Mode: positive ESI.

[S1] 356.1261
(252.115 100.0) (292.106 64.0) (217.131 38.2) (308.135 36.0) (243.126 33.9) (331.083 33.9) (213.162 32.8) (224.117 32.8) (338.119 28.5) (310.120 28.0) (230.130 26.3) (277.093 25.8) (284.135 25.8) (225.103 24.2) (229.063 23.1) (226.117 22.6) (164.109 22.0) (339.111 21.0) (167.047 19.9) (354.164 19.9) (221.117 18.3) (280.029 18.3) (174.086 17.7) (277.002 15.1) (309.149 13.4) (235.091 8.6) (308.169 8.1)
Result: Candidate ion formulas, none certain: C15H22N3O5S+, score 0.52. If right, neutral C15H21N3O5S, [M+H]+. Under C15H22N3O5S+: assigned ions: 338.119 C15H20N3O4S+, 310.120 C14H20N3O3S+, 235.091 C12H15N2OS+, 226.117 C10H16N3O3+, 224.117 C14H14N3+, 221.117 C13H17O3+, 174.086 C6H12N3O3+. Neutral losses: CH2O2 to 310.120. tR 4.4 min.

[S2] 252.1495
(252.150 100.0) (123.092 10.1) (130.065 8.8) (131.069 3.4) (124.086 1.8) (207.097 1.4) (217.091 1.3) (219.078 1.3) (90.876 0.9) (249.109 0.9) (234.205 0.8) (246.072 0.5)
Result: Likely formula C16H17N3 ([M+H]+, ion C16H18N3+). This scan alone may not settle the call. (p = 0.82). tR 4.4 min.
Annotated peaks: m/z 252.150 precursor; m/z 130.065 C9H8N+; m/z 124.086 C6H10N3+; m/z 123.092 C7H11N2+

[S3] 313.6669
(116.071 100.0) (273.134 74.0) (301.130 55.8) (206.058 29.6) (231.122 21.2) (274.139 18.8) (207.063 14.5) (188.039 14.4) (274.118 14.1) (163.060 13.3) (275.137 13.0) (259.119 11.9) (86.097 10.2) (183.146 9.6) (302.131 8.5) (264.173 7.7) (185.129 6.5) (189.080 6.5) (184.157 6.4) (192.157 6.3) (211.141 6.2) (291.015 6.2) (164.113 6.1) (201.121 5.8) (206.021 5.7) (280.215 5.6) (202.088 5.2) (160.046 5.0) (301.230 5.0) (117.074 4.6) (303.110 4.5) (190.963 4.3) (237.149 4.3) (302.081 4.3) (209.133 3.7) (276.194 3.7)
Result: By mass alone: 86.097 C5H12N+. tR 4.4 min.

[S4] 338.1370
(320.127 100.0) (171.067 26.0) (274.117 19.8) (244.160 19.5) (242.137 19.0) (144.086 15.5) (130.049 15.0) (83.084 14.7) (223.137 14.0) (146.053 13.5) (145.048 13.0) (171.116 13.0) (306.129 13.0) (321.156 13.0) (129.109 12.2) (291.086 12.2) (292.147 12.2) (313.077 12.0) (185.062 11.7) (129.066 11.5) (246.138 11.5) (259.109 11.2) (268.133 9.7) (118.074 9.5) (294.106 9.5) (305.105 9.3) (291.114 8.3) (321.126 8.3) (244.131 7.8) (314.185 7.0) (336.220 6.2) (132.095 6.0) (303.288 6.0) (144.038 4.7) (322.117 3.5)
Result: Tentative composition C20H20NO4+. (p = 0.62). tR 4.4 min.
Annotated peaks: m/z 320.127 C20H18NO3+; m/z 268.133 C17H18NO2+; m/z 259.109 C19H15O+; m/z 171.116 C13H15+; m/z 171.067 C8H11O4+; m/z 145.048 C6H9O4+; m/z 130.049 C5H8NO3+; m/z 83.084 C6H11+

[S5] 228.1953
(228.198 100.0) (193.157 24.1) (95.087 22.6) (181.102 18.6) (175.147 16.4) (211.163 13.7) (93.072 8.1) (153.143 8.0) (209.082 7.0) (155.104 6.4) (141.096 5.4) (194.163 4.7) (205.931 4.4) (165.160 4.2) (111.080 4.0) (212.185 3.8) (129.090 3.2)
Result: Tentative composition C13H26NO2+. tR 4.5 min.

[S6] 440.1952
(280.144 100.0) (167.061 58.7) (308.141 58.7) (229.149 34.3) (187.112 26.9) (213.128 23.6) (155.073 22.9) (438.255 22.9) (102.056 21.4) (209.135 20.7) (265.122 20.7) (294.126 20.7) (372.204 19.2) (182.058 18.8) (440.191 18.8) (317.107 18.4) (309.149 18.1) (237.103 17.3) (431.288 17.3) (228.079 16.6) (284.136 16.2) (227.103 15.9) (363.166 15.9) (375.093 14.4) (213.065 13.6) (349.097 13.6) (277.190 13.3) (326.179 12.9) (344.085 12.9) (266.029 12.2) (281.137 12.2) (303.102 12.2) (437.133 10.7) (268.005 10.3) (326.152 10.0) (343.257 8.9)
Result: Likely formula C22H25N5O5 ([M+H]+, ion C22H26N5O5+). This scan alone may not settle the call. (p = 0.71). tR 4.5 min.
Possible structures for C22H25N5O5 [M+H]+ (probability): 0.13 CC(C)CC(NC(=O)c1cc2c(cn1)[nH]c1ccccc12)C(=O)NC(CC(N)=O)C(=O)O (in silico); 0.87 not listed
Annotated peaks: m/z 440.191 precursor; m/z 326.152 C18H20N3O3+; m/z 308.141 C18H18N3O2+; m/z 294.126 C17H16N3O2+; m/z 280.144 C17H18N3O+; m/z 265.122 C18H17O2+; m/z 237.103 C15H13N2O+; m/z 228.079 C17H10N+; m/z 227.103 C10H15N2O4+; m/z 213.128 C15H17O+; m/z 213.065 C12H9N2O2+; m/z 187.112 C13H15O+; m/z 167.061 C11H7N2+; m/z 102.056 C4H8NO2+

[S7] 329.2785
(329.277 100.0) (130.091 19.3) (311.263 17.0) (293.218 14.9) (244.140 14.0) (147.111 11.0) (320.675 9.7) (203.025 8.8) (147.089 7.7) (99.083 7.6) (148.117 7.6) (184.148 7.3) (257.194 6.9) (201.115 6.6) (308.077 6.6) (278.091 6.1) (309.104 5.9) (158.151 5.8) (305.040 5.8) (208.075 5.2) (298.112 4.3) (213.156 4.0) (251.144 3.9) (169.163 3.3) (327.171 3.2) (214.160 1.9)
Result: Tentative composition C18H37N2O3+. This scan alone may not settle the call. tR 4.5 min.

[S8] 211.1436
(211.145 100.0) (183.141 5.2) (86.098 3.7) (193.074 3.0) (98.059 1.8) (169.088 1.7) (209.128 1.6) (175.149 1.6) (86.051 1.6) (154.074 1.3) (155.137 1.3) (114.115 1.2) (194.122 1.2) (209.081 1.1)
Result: Tentative composition C11H19N2O2+. tR 4.5 min.

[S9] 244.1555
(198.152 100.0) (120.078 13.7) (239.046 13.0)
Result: The ion is C12H22NO4+. This scan alone may not settle the call. tR 4.5 min.

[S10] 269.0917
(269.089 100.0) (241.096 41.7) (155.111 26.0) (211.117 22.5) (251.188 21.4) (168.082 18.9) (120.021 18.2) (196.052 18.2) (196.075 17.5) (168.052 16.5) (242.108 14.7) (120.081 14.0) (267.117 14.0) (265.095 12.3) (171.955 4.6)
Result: Likely formula C15H12N2O3 ([M+H]+, ion C15H13N2O3+). This scan alone may not settle the call. (p = 0.74). tR 4.5 min.
Annotated peaks: m/z 269.089 precursor; m/z 241.096 C14H13N2O2+; m/z 196.075 C13H10NO+; m/z 168.082 C12H10N+

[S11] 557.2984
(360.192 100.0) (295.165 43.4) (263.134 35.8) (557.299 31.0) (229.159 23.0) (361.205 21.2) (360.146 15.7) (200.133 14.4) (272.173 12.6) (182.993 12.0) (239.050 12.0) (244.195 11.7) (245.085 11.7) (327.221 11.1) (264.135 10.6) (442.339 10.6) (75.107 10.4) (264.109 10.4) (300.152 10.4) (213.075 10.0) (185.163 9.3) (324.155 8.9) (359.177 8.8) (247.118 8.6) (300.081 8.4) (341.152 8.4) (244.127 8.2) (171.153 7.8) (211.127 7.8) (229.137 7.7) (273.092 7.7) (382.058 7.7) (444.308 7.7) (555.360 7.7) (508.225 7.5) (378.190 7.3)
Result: Likely formula C29H40N4O7 ([M+H]+, ion C29H41N4O7+). This scan alone may not settle the call. (p = 0.71). tR 4.6 min.
Annotated peaks: m/z 557.299 precursor; m/z 378.190 C20H28NO6+; m/z 360.146 C19H22NO6+; m/z 359.177 C16H27N2O7+; m/z 341.152 C19H21N2O4+; m/z 295.165 C15H23N2O4+; m/z 273.092 C19H13O2+; m/z 264.109 C10H18NO7+; m/z 263.134 C9H19N4O5+; m/z 245.085 C8H13N4O5+; m/z 244.127 C10H18N3O4+; m/z 229.159 C16H21O+; m/z 211.127 C7H19N2O5+; m/z 185.163 C10H21N2O+

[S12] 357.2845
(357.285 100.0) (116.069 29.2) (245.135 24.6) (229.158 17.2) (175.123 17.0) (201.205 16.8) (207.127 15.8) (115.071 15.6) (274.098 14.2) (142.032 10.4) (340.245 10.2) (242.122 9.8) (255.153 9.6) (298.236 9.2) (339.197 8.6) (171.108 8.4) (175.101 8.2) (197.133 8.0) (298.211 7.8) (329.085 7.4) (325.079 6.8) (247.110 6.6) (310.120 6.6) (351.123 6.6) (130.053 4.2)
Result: Tentative composition C18H37N4O3+. This scan alone may not settle the call. tR 4.6 min.

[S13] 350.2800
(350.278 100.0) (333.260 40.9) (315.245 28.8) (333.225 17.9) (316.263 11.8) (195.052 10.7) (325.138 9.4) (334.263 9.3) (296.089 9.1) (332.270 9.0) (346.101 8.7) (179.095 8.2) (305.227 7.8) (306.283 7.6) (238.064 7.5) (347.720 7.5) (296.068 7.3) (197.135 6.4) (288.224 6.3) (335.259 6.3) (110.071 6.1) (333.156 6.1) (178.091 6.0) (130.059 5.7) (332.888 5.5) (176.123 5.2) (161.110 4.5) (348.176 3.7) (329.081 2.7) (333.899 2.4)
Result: Tentative composition C20H36N3O2+. tR 4.6 min.

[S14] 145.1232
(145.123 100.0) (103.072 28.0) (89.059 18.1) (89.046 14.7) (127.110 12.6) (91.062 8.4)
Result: Tentative composition C8H17O2+. tR 4.6 min.

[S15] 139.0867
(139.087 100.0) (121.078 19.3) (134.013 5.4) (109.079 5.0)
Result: The ion is C7H11N2O+. This scan alone may not settle the call. tR 4.6 min.

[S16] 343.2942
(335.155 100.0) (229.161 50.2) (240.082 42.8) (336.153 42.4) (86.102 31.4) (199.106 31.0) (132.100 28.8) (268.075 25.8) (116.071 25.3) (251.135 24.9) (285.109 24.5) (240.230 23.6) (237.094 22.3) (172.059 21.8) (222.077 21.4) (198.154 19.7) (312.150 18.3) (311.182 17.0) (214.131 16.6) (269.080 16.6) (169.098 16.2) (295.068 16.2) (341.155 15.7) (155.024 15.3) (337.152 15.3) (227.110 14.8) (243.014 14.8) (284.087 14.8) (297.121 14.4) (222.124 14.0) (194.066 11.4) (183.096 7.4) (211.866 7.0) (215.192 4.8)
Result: Tentative composition C19H39N2O3+. This scan alone may not settle the call. Some main peaks are unassigned, so the spectrum may be mixed. tR 4.6 min.

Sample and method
Sample origin: Staphylococcus warneri
Mass spectrometer: maXis
Setting: healthy human skin isolate
Medium: Tryptic Soy Broth
Material: bacterial culture supernatant extract
Extract: methanol
Study: Staphylococcus healthy skin isolates
Repository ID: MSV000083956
